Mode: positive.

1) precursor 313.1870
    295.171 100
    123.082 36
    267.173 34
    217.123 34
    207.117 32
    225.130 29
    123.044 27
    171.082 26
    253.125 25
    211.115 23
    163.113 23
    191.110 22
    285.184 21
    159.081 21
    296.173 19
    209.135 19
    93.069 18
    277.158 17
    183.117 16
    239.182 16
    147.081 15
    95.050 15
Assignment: Formula: undetermined. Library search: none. Observed at 682 s.

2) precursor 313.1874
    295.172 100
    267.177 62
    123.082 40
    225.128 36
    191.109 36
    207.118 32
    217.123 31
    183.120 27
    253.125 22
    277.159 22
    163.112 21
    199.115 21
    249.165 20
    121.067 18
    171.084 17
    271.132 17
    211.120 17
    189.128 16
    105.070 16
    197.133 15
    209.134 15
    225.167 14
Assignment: Fragments with one fitting formula: 123.082 C8H11O+. Formula: undetermined. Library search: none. Observed at 683 s.

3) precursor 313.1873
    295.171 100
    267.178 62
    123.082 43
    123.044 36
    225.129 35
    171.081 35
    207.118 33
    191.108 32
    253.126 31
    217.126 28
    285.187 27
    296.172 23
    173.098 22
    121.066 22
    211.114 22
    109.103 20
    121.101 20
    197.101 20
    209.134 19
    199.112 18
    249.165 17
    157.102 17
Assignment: Fragments with one fitting formula: 121.101 C9H13+. Formula: undetermined. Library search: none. Observed at 685 s.

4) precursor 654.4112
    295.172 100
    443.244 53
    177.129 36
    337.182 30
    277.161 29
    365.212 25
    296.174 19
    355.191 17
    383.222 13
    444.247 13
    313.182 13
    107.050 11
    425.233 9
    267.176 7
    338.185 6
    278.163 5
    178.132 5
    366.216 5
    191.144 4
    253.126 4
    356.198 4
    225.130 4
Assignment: Ranked ion formulas (unconfirmed): C33H62NNaO8P+ (100% of fragment height). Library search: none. Observed at 688 s.

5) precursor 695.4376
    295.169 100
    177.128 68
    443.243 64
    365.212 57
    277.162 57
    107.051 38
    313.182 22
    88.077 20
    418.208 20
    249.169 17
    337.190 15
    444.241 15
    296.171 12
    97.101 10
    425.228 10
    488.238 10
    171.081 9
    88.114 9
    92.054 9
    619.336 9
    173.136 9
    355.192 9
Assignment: Fragments with one fitting formula: 97.101 C7H13+, 88.077 C4H10NO+. Formula: undetermined. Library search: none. Observed at 691 s.

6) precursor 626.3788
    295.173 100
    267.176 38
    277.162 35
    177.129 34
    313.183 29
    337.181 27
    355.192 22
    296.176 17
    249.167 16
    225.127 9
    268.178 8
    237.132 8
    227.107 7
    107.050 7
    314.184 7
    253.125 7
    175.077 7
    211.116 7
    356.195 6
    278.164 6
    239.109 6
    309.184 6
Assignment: Ranked ion formulas (unconfirmed): C33H57NO8P+ (97% of fragment height). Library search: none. Observed at 693 s.

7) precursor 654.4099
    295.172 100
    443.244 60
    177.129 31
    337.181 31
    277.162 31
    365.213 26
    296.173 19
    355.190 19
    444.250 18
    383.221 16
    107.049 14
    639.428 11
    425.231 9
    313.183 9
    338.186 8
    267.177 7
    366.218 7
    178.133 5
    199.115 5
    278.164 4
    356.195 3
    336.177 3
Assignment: Ranked ion formulas (unconfirmed): C33H62NNaO8P+ (96% of fragment height). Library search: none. Observed at 695 s.

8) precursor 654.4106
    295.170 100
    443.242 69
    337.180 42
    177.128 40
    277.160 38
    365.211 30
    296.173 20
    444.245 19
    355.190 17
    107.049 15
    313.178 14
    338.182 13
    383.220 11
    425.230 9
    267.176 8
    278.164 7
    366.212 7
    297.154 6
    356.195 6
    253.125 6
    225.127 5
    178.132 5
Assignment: Ranked ion formulas (unconfirmed): C35H61NO8P+ (100% of fragment height). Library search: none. Observed at 703 s.

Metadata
Organism or sample type: Euphorbia amygdaloides
Acquired on: Maxis II q-TOF
Preparation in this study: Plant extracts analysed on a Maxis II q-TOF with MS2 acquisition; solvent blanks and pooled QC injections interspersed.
Material: stem
Dataset: Various plant parts
Repository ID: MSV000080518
